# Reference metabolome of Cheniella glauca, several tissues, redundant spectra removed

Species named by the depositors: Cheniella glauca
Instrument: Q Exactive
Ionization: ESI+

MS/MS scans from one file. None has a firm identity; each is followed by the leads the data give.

{"id": "F1", "energy": 27.5, "precursorMz": 493.1713, "data": [[85.0291,4,"C4H5O2+"],[137.0597,6,"C8H9O2+"],[163.0388,6,"C9H7O3+"],[167.0340,11,"C8H7O4+"],[180.0414,4],[195.0652,100,"C10H11O4+"],[198.0522,4],[287.0550,4,"C15H11O6+"],[331.0806,16,"C17H15O7+"],[331.1176,51,"C18H19O6+"]]}
ID: Tentative composition C24H29O11+.

{"id": "F2", "energy": 27.5, "precursorMz": 492.3082, "data": [[55.0551,11,"C4H7+"],[57.0344,7,"C3H5O+"],[58.0660,22,"C3H8N+"],[67.0550,24,"C5H7+"],[69.0707,14,"C5H9+"],[81.0705,24,"C6H9+"],[83.0862,7,"C6H11+"],[93.0704,7,"C7H9+"],[95.0860,18,"C7H11+"],[337.2735,100,"C21H37O3+"]]}
ID: Ion C24H47NO7P+, likely [M+H]+ of C24H46NO7P; structure open.
Structure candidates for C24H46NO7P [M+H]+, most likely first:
- 9% CCCCCC=CCC=CCCCCCCCC(=O)OC(CO)COP(=O)(O)OCCNC (in silico)
- 6% CCCCCC=CCC=CCCCCCCCC(=O)OCC(O)COP(=O)(O)OCCNC (in silico)
- 85% other

{"id": "F3", "energy": 27.5, "precursorMz": 492.1490, "data": [[71.0499,48,"C4H7O+"],[85.0290,48,"C4H5O2+"],[137.0235,40,"C7H5O3+"],[164.0708,21,"C9H10NO2+"],[192.0655,33,"C10H10NO3+"],[283.0600,36,"C16H11O5+"],[303.0497,24,"C15H11O7+"],[311.0549,84,"C17H11O6+"],[329.0651,90,"C17H13O7+"],[346.0927,100,"C17H16NO7+"]]}
ID: Ion C23H26NO11+, likely [M+H]+ of C23H25NO11; structure open.

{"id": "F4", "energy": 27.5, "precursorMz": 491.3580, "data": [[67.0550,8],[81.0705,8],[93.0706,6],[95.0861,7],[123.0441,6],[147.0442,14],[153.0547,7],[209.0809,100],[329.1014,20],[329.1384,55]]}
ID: Low-mass fragments fit 153.0547 C8H9O3+, 123.0441 C7H7O2+. Formula: undetermined. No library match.

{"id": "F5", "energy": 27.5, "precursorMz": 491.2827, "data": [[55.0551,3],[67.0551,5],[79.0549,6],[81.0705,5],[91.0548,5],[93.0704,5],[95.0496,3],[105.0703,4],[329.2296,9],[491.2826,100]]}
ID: Precursor loses C6H10O5 to 329.2296. Low-mass fragments fit 105.0703 C8H9+, 95.0496 C6H7O+. Formula: undetermined. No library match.

{"id": "F6", "energy": 27.5, "precursorMz": 491.2641, "data": [[55.0551,32,"C4H7+"],[67.0550,27,"C5H7+"],[79.0549,28,"C6H7+"],[81.0706,24,"C6H9+"],[97.1017,34,"C7H13+"],[107.0495,24,"C7H7O+"],[123.0443,39,"C7H7O2+"],[147.0440,73,"C9H7O2+"],[219.1377,29,"C14H19O2+"],[329.1378,100,"C19H21O5+"]]}
ID: Tentative composition C27H39O8+.

{"id": "F7", "energy": 27.5, "precursorMz": 491.1909, "data": [[85.0290,8,"C4H5O2+"],[103.0546,7,"C8H7+"],[123.0442,24,"C7H7O2+"],[131.0491,7,"C9H7O+"],[147.0440,77,"C9H7O2+"],[161.0598,10,"C10H9O2+"],[181.0859,20,"C10H13O3+"],[183.1015,12,"C10H15O3+"],[297.1121,9,"C18H17O4+"],[329.1380,100,"C19H21O5+"]]}
ID: Ion C25H31O10+, likely [M+H]+ of C25H30O10; structure open.

{"id": "F8", "energy": 27.5, "precursorMz": 490.2926, "data": [[55.0551,7,"C4H7+"],[58.0660,22,"C3H8N+"],[67.0550,28,"C5H7+"],[69.0707,7,"C5H9+"],[79.0549,15,"C6H7+"],[81.0705,24,"C6H9+"],[91.0547,7,"C7H7+"],[93.0704,15,"C7H9+"],[95.0860,19,"C7H11+"],[335.2577,100,"C21H35O3+"]]}
ID: Ion C24H45NO7P+, likely [M+H]+ of C24H44NO7P; structure open. Class: Glycerophospholipids.
Structure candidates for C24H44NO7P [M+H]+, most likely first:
- 11% CCC=CCC=CCC=CCCCCCCCC(=O)OCC(O)COP(=O)(O)OCCNC (in silico)
- 5% CCC=CCC=CCC=CCCCCCCCC(=O)OC(CO)COP(=O)(O)OCCNC (in silico)
- 84% other

{"id": "F9", "energy": 27.5, "precursorMz": 489.3418, "data": [[67.0550,18,"C5H7+"],[69.0706,36,"C5H9+"],[81.0706,63,"C6H9+"],[93.0704,23,"C7H9+"],[95.0860,55,"C7H11+"],[107.0857,23,"C8H11+"],[109.1015,32,"C8H13+"],[123.1170,26,"C9H15+"],[135.1166,17,"C10H15+"],[153.0182,100,"C7H5O4+"]]}
ID: Ion C26H49O8+, likely [M+H]+ of C26H48O8; structure open.

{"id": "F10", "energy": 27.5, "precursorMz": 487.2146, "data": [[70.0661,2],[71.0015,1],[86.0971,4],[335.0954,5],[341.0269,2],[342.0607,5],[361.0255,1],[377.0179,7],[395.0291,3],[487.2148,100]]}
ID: Formula: undetermined. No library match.

{"id": "F11", "energy": 27.5, "precursorMz": 487.1965, "data": [[119.0493,18,"C8H7O+"],[131.0491,17,"C9H7O+"],[137.0597,100,"C8H9O2+"],[147.0439,49,"C9H7O2+"],[151.0754,34,"C9H11O2+"],[163.0752,22,"C10H11O2+"],[175.0753,20,"C11H11O2+"],[177.0909,14,"C11H13O2+"],[179.0702,39,"C10H11O3+"],[291.1229,18,"C16H19O5+"]]}
ID: Tentative composition C26H31O9+.

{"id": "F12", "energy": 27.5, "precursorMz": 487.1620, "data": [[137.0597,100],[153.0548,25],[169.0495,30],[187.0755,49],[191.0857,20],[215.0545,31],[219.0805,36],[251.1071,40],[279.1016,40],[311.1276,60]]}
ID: Low-mass fragments fit 169.0495 C8H9O4+, 153.0548 C8H9O3+, 137.0597 C8H9O2+. Formula: undetermined. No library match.

{"id": "F13", "energy": 27.5, "precursorMz": 487.0843, "data": [[61.0293,1],[85.0288,1],[153.0183,1],[185.0421,14,"C6H10NaO5+"],[324.0236,7,"C15H9NaO7+•"],[325.0316,8,"C15H10NaO7+"],[361.0225,2],[379.0336,1],[487.0846,100,"precursor"]]}
ID: Tentatively Hyperoside, O=c1c(OC2OC(CO)C(O)C(O)C2O)c(-c2ccc(O)c(O)c2)oc2cc(O)cc(O)c12 or a related isomer (C21H20O12, [M+Na]+). Class: Flavonoids.
Structure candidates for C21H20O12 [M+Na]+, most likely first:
- 64% Hyperoside, O=c1c(OC2OC(CO)C(O)C(O)C2O)c(-c2ccc(O)c(O)c2)oc2cc(O)cc(O)c12
- 8% Isoquercitroside, O=c1c(OC2OC(C(O)CO)C(O)C2O)c(-c2ccc(O)c(O)c2)oc2cc(O)cc(O)c12
- 28% other

{"id": "F14", "energy": 27.5, "precursorMz": 485.2356, "data": [[69.0709,1,"C5H9+"],[81.0705,2,"C6H9+"],[85.0293,1,"C4H5O2+"],[95.0862,1,"C7H11+"],[147.0445,1,"C9H7O2+"],[317.0839,3,"C11H18NaO9+"],[339.1768,3],[347.0954,2,"C12H20NaO10+"],[349.1102,4,"C12H22NaO10+"],[485.2377,100,"precursor"]]}
ID: Ion C22H38NaO10+, likely [M+Na]+ of C22H38O10; structure open.
Structure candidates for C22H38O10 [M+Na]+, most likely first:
- 34% Neryl rhamnosyl-glucoside, CC(C)=CCCC(C)=CCOC1OC(COC2OC(C)C(O)C(O)C2O)C(O)C(O)C1O
- 8% Linalool-3-Rutinoside, C=CC(C)(CCC=C(C)C)OC1OC(COC2OC(C)C(O)C(O)C2O)C(O)C(O)C1O
- 6% CC(C)=CCCC(C)=CCOC1OC(CO)C(O)C(OC2OC(C)C(O)C(O)C2O)C1O
- 52% other

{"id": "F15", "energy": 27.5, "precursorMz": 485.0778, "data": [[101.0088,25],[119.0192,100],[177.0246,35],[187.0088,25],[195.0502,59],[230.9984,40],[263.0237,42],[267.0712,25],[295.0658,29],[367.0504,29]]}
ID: Formula: undetermined. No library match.

{"id": "F16", "energy": 27.5, "precursorMz": 482.3239, "data": [[57.0707,4],[70.0659,4],[71.0863,2],[72.0815,100,"C4H10N+"],[90.0919,4],[170.0577,5,"C4H13NO4P+"],[313.2734,22,"C19H37O3+"]]}
ID: Tentatively CCCCCCCCCCCCCCCC(=O)OCC(O)COP(=O)(O)OCCN(C)C or a related isomer (C23H48NO7P, [M+H]+). Class: Glycerophospholipids.
Structure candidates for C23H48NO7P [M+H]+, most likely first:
- 53% CCCCCCCCCCCCCCCC(=O)OCC(O)COP(=O)(O)OCCN(C)C
- 3% CCCCCCCCCCCCCCCC(=O)OC(CO)COP(=O)(O)OCCN(C)C (in silico)
- 44% other

{"id": "F17", "energy": 27.5, "precursorMz": 482.2590, "data": [[79.0548,9,"C6H7+"],[81.0342,29,"C5H5O+"],[83.0861,10,"C6H11+"],[85.0289,14,"C4H5O2+"],[91.0548,10,"C7H7+"],[193.1224,27,"C12H17O2+"],[211.1328,22,"C12H19O3+"],[285.1695,100,"C15H25O5+"],[303.0494,15],[304.0534,27]]}
ID: Ion C21H40NO11+, likely [M+NH4]+ of C21H36O11; structure open.

{"id": "F18", "energy": 27.5, "precursorMz": 481.3882, "data": [[55.0551,13,"C4H7+"],[57.0707,34,"C4H9+"],[67.0550,53,"C5H7+"],[71.0862,17,"C5H11+"],[81.0705,100,"C6H9+"],[83.0862,12,"C6H11+"],[85.1019,13,"C6H13+"],[95.0860,25,"C7H11+"],[123.1170,14,"C9H15+"],[481.3886,78,"precursor"]]}
ID: Tentative composition C29H53O5+.

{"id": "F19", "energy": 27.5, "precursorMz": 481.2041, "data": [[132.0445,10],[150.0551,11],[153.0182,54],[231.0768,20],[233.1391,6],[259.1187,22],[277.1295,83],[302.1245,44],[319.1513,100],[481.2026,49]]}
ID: Precursor loses C6H10O5 to 319.1513. Formula: undetermined. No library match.

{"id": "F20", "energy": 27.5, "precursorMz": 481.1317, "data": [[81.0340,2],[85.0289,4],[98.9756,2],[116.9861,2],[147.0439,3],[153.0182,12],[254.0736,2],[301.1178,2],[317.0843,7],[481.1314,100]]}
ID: Formula: undetermined. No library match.

{"id": "F21", "energy": 27.5, "precursorMz": 479.1187, "data": [[81.0341,8,"C5H5O+"],[95.0496,12,"C6H7O+"],[123.0442,72,"C7H7O2+"],[147.0441,8,"C9H7O2+"],[153.0182,100,"C7H5O4+"],[165.0547,32,"C9H9O3+"],[171.0287,6,"C7H7O5+"],[257.0446,8,"C14H9O5+"],[297.0606,9,"C13H13O8+"],[479.1161,8,"precursor"]]}
ID: Tentative composition C22H23O12+.

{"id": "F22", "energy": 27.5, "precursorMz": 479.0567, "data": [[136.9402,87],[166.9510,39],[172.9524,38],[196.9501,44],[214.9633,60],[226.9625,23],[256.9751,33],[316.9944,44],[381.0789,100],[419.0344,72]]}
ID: Likely inorganic or metal-containing ion.

{"id": "F23", "energy": 27.5, "precursorMz": 478.2646, "data": [[67.0550,84,"C5H7+"],[79.0549,75,"C6H7+"],[81.0705,67,"C6H9+"],[91.0548,79,"C7H7+"],[93.0704,60,"C7H9+"],[105.0703,56,"C8H9+"],[281.1743,61,"C16H25O4+"],[368.2298,60],[386.2405,65],[460.2777,100]]}
ID: Ion C22H40NO10+, likely [M+NH4]+ of C22H36O10; structure open.

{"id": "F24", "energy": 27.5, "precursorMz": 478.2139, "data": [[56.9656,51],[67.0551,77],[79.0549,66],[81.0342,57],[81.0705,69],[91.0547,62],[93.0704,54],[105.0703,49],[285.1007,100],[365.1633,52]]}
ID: Low-mass fragments fit 105.0703 C8H9+. Formula: undetermined. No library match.

{"id": "F25", "energy": 27.5, "precursorMz": 477.1392, "data": [[67.0550,23,"C5H7+"],[71.0498,23,"C4H7O+"],[79.0549,23,"C6H7+"],[81.0706,20,"C6H9+"],[85.0290,27,"C4H5O2+"],[91.0549,24,"C7H7+"],[147.0440,29,"C9H7O2+"],[331.0810,100,"C17H15O7+"],[385.2370,24],[459.2738,21]]}
ID: Tentative composition C23H25O11+.

{"id": "F26", "energy": 27.5, "precursorMz": 477.1028, "data": [[137.0234,6,"C7H5O3+"],[153.0182,6,"C7H5O4+"],[165.0182,3],[201.0546,3],[229.0495,7,"C13H9O4+"],[257.0443,4,"C14H9O5+"],[285.0398,2],[303.0498,100,"C15H11O7+"],[304.0533,2],[477.1025,8,"precursor"]]}
ID: Tentatively CC(=O)OC1C(Oc2c(-c3ccc(O)c(O)c3)oc3cc(O)cc(O)c3c2=O)OC(CO)C1O or a related isomer (C22H20O12, [M+H]+).

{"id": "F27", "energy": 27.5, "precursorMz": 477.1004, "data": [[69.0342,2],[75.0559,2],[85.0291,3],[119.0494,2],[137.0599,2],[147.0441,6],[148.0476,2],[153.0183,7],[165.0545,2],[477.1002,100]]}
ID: Low-mass fragments fit 137.0599 C8H9O2+. Formula: undetermined. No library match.

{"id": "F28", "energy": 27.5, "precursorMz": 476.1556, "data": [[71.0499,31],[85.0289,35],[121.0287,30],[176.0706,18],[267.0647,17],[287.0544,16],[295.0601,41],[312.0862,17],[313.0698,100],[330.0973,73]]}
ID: Precursor loses C6H10O4 to 330.0973. Tentative formulas, best first: C23H26NO10+, score 0.34. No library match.

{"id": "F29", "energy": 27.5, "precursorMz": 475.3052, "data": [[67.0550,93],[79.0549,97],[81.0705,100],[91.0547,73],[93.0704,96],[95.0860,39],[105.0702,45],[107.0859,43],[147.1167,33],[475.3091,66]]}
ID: Low-mass fragments fit 147.1167 C11H15+, 107.0859 C8H11+, 105.0702 C8H9+, 95.0860 C7H11+. Formula: undetermined. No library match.

{"id": "F30", "energy": 27.5, "precursorMz": 474.1731, "data": [[132.0444,25,"C8H6NO+"],[134.0600,6,"C8H8NO+"],[151.0613,11,"C6H7N4O+"],[194.0673,6,"C7H8N5O2+"],[242.0921,5,"C13H12N3O2+"],[257.1035,5,"C13H13N4O2+"],[259.1187,11,"C13H15N4O2+"],[302.1245,18],[345.1303,100,"C15H17N6O4+"],[474.1729,11,"precursor"]]}
ID: [M+H]+ of C20H23N7O7, probably Folinic acid, Nc1nc(=O)c2c([nH]1)NCC(CNc1ccc(C(=O)NC(CCC(=O)O)C(=O)O)cc1)N2C=O.
Structure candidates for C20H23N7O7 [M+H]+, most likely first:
- 71% Folinic acid, Nc1nc(=O)c2c([nH]1)NCC(CNc1ccc(C(=O)NC(CCC(=O)O)C(=O)O)cc1)N2C=O
- 29% other
